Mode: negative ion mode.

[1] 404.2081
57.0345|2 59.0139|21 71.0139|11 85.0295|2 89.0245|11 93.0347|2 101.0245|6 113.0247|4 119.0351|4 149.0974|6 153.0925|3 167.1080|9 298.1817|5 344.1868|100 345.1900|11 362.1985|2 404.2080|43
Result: Best ion formula, uncertain: C22H30NO6-. Collision energy 27.5.
Annotated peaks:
  m/z 59.0139 C2H3O2-
  m/z 71.0139 C3H3O2-
  m/z 89.0245 C3H5O3-
  m/z 101.0245 C4H5O3-
  m/z 119.0351 C4H7O4-
  m/z 149.0974 C10H13O-
  m/z 167.1080 C10H15O2-
  m/z 298.1817 C19H24NO2-
  m/z 344.1868 C20H26NO4- (C2H4O2 lost)
  m/z 404.2080 C22H30NO6- precursor

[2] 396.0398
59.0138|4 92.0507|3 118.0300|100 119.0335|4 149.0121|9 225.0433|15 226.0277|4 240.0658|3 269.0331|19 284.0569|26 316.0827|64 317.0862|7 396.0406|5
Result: Losses from the precursor: SO3 to 316.0827. Formula candidates: C16H14NO9S- (score 0.86, explains 90%). Top candidate: [M-H]- of C16H15NO9S. Under C16H14NO9S-: peaks explained: 316.0827 C16H14NO6-, 284.0569 C15H10NO5-, 118.0300 C7H4NO-, 59.0138 C2H3O2-. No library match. Collision energy 27.5.

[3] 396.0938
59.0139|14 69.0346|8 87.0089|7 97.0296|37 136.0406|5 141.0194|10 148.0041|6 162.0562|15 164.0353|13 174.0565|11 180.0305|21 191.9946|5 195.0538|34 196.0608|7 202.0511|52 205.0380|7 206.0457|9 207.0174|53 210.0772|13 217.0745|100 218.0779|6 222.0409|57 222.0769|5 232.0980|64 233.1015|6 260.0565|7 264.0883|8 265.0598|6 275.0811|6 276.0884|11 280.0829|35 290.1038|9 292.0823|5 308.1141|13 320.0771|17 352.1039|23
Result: Losses from the precursor: CO2 to 352.1039. Formula candidates: C17H18NO10- (score 0.89, explains 100%); C18H22NO5S2- (score 0.11, explains 100%). Top candidate: [M-H]- of C17H19NO10. Under C17H18NO10-: fragment formulas: 352.1039 C16H18NO8-, 320.0771 C15H14NO7-, 308.1141 C15H18NO6-, 292.0823 C14H14NO6-, 290.1038 C15H16NO5-, 280.0829 C13H14NO6-, 276.0884 C14H14NO5-, 264.0883 C13H14NO5-, 260.0565 C13H10NO5-, 232.0980 C13H14NO3-, 222.0769 C11H12NO4-, 222.0409 C10H8NO5-, 210.0772 C10H12NO4-, 206.0457 C10H8NO4-, 202.0511 C11H8NO3-, 196.0608 C9H10NO4-, 180.0305 C8H6NO4-, 174.0565 C10H8NO2-, 164.0353 C8H6NO3-, 162.0562 C9H8NO2-, 141.0194 C6H5O4-, 136.0406 C7H6NO2-, 97.0296 C5H5O2-, 87.0089 C3H3O3-, 69.0346 C4H5O-, 59.0139 C2H3O2-. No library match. Collision energy 27.5.

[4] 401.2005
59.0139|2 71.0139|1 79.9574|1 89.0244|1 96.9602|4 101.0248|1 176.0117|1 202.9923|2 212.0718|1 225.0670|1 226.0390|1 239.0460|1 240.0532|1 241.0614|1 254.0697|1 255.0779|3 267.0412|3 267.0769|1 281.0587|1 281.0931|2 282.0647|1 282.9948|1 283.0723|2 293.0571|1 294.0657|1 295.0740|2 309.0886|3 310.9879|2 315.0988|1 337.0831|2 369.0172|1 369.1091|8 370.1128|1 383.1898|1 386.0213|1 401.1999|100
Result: Losses from the precursor: H2O to 383.1898. Low-mass fragments fit 101.0248 C4H5O3-, 89.0244 C3H5O3-, 71.0139 C3H3O2-, 59.0139 C2H3O2-. No formula scored well. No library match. Collision energy 27.5.

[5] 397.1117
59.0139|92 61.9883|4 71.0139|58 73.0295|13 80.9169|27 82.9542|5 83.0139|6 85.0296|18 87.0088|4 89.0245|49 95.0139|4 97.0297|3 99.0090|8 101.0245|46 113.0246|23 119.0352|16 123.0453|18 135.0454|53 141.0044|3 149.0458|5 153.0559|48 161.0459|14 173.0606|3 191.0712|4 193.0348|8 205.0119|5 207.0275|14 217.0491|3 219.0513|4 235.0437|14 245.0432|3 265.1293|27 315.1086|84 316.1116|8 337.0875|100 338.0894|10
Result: Low-mass fragments fit 161.0459 C6H9O5-, 153.0559 C8H9O3-, 149.0458 C5H9O5-, 123.0453 C7H7O2-, 119.0352 C4H7O4-, 113.0246 C5H5O3-, 101.0245 C4H5O3-, 99.0090 C4H3O3-, 89.0245 C3H5O3-, 85.0296 C4H5O2-, 83.0139 C4H3O2-, 73.0295 C3H5O2-, 71.0139 C3H3O2-, 59.0139 C2H3O2-. Commonly read as 113.0246 (hexuronic acid or hexose fragment), 89.0245 (lactate), though other structures fit. No formula scored well. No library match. Collision energy 27.5.

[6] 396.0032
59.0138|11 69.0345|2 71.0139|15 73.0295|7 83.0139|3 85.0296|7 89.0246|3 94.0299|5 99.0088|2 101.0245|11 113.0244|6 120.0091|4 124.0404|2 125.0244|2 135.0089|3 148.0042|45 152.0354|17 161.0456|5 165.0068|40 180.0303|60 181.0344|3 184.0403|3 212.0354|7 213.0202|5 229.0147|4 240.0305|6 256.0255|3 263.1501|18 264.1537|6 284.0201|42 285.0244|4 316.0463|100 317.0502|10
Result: Losses from the precursor: SO3 to 316.0463. Low-mass fragments fit 113.0244 C5H5O3-, 101.0245 C4H5O3-, 94.0299 C5H4NO-, 85.0296 C4H5O2-, 73.0295 C3H5O2-, 71.0139 C3H3O2-, 59.0138 C2H3O2-. Formula candidates: C15H10NO10S- (score 0.30, explains 88%). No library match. Collision energy 27.5.

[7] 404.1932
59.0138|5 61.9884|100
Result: Formula candidates: C18H30NO9- (score 0.57, explains 80%). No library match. Collision energy 27.5.

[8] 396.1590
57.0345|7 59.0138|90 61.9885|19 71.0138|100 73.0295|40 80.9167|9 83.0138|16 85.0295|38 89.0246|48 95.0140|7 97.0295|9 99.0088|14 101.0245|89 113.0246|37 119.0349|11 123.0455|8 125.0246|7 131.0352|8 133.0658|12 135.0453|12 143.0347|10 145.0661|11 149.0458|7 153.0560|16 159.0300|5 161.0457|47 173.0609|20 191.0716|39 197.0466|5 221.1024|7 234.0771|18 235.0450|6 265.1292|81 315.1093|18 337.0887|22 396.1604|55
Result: Low-mass fragments fit 153.0560 C8H9O3-, 149.0458 C5H9O5-, 131.0352 C5H7O4-, 125.0246 C6H5O3-, 123.0455 C7H7O2-, 113.0246 C5H5O3-, 101.0245 C4H5O3-, 99.0088 C4H3O3-, 97.0295 C5H5O2-, 95.0140 C5H3O2-, 89.0246 C3H5O3-, 85.0295 C4H5O2-, 83.0138 C4H3O2-, 73.0295 C3H5O2-, 71.0138 C3H3O2-, 59.0138 C2H3O2-, 57.0345 C3H5O-. Commonly read as 113.0246 (hexuronic acid or hexose fragment), 89.0246 (lactate), though other structures fit. No formula scored well. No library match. Collision energy 27.5.

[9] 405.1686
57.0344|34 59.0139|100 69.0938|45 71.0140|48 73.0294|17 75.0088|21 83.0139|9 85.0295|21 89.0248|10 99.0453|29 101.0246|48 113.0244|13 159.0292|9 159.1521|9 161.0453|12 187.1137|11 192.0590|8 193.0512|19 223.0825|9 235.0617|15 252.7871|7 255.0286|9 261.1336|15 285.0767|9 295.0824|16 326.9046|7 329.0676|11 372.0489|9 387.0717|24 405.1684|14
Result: Low-mass fragments fit 113.0244 C5H5O3-, 101.0246 C4H5O3-, 99.0453 C5H7O2-, 89.0248 C3H5O3-, 85.0295 C4H5O2-, 83.0139 C4H3O2-, 75.0088 C2H3O3-, 73.0294 C3H5O2-, 71.0140 C3H3O2-, 59.0139 C2H3O2-, 57.0344 C3H5O-. Formula candidates: C25H25O5- (score 0.09, explains 73%). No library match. Collision energy 27.5.

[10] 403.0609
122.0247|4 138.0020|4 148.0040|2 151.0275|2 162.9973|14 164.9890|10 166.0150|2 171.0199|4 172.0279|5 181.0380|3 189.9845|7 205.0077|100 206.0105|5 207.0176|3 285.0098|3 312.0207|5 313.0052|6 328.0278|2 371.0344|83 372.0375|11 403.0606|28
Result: Losses from the precursor: CH4O to 371.0344. Formula candidates: C18H15N2O7S- (score 0.28, explains 94%). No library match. Collision energy 27.5.

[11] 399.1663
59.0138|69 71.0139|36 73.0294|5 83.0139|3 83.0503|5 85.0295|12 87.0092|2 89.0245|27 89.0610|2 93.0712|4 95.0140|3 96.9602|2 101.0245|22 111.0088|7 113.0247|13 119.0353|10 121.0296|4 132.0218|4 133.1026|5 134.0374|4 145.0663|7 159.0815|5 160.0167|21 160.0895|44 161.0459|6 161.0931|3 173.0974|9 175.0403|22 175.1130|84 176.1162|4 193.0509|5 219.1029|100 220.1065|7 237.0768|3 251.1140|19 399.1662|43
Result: Tentatively Hexose +, CC1=CC(=O)CC(C)(C)C1(O)C=CC(=O)COC1OC(CO)C(O)C(O)C1O or a related isomer (C19H28O9, [M-H]-). Collision energy 27.5.
Ranked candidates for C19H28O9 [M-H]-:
  Hexose +, CC1=CC(=O)CC(C)(C)C1(O)C=CC(=O)COC1OC(CO)C(O)C(O)C1O (0.10)
  not listed (0.90)
Annotated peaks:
  m/z 59.0138 C2H3O2-
  m/z 71.0139 C3H3O2-
  m/z 73.0294 C3H5O2-
  m/z 83.0503 C5H7O-
  m/z 85.0295 C4H5O2-
  m/z 89.0245 C3H5O3-
  m/z 101.0245 C4H5O3-
  m/z 111.0088 C5H3O3-
  m/z 113.0247 C5H5O3-
  m/z 119.0353 C4H7O4-
  m/z 133.1026 C10H13-
  m/z 145.0663 C10H9O-
  m/z 159.0815 C11H11O-
  m/z 160.0895 C11H12O-•
  m/z 161.0459 C6H9O5-
  m/z 173.0974 C12H13O-
  m/z 175.0403 C10H7O3-
  m/z 175.1130 C12H15O-
  m/z 193.0509 C10H9O4-
  m/z 219.1029 C13H15O3-
  m/z 251.1140 C10H19O7-
  m/z 399.1662 C19H27O9- precursor

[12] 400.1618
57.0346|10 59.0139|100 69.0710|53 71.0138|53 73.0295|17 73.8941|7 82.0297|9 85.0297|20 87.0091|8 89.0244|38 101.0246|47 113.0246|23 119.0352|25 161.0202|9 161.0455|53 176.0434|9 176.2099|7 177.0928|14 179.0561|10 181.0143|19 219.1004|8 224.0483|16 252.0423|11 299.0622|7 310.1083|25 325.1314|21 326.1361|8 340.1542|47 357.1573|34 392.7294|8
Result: Best ion formula, uncertain: C18H26NO9-. Collision energy 27.5.
Annotated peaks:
  m/z 57.0346 C3H5O-
  m/z 59.0139 C2H3O2-
  m/z 69.0710 C5H9-
  m/z 71.0138 C3H3O2-
  m/z 73.0295 C3H5O2-
  m/z 82.0297 C4H4NO-
  m/z 85.0297 C4H5O2-
  m/z 87.0091 C3H3O3-
  m/z 89.0244 C3H5O3-
  m/z 101.0246 C4H5O3-
  m/z 113.0246 C5H5O3-
  m/z 119.0352 C4H7O4-
  m/z 161.0455 C6H9O5-
  m/z 177.0928 C11H13O2-
  m/z 179.0561 C6H11O6-
  m/z 181.0143 C8H5O5-
  m/z 252.0423 C15H8O4-•
  m/z 310.1083 C18H16NO4- (H10O5 lost)
  m/z 340.1542 C17H24O7-•
  m/z 357.1573 C17H25O8- (HNCO lost)

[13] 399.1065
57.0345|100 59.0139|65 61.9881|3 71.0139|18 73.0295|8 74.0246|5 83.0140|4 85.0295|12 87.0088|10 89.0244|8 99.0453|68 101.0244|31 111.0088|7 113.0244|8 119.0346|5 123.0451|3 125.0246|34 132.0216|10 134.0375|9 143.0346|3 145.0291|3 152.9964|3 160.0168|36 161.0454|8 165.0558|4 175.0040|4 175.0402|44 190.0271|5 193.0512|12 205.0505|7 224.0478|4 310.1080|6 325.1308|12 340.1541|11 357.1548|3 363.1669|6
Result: Low-mass fragments fit 125.0246 C6H5O3-, 113.0244 C5H5O3-, 111.0088 C5H3O3-, 101.0244 C4H5O3-, 99.0453 C5H7O2-, 89.0244 C3H5O3-, 87.0088 C3H3O3-, 85.0295 C4H5O2-, 74.0246 C2H4NO2-, 73.0295 C3H5O2-, 71.0139 C3H3O2-, 59.0139 C2H3O2-, 57.0345 C3H5O-. Formula candidates: C21H19O8- (score 0.31, explains 93%). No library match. Collision energy 27.5.

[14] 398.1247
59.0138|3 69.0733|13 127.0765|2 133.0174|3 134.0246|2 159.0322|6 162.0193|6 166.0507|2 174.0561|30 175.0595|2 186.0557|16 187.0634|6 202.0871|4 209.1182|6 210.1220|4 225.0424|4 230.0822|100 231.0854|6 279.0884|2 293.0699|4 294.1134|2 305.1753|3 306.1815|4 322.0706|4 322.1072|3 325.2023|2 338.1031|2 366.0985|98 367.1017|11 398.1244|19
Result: Best ion formula, uncertain: C21H20NO7-. Collision energy 27.5.
Annotated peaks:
  m/z 174.0561 C10H8NO2-
  m/z 186.0557 C11H8NO2-
  m/z 230.0822 C13H12NO3-
  m/z 366.0985 C20H16NO6- (CH4O lost)
  m/z 398.1244 C21H20NO7- precursor

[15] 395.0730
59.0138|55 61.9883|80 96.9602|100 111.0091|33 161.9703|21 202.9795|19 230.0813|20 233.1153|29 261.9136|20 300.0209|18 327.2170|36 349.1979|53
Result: Low-mass fragments fit 111.0091 C5H3O3-, 59.0138 C2H3O2-. Formula candidates: C17H19N2O5S2- (score 0.16, explains 63%). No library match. Collision energy 27.5.

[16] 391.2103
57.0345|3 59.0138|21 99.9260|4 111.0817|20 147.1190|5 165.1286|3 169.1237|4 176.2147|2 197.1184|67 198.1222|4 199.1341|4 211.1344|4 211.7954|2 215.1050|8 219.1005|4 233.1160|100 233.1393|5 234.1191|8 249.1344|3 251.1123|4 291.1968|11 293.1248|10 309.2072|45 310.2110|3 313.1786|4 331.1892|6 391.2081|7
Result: Low-mass fragments fit 111.0817 C7H11O-, 59.0138 C2H3O2-. No formula scored well. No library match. Collision energy 27.5.

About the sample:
Organism listed for the study: Aconitum carmichaelii
Mass spectrometer: Q Exactive
Title: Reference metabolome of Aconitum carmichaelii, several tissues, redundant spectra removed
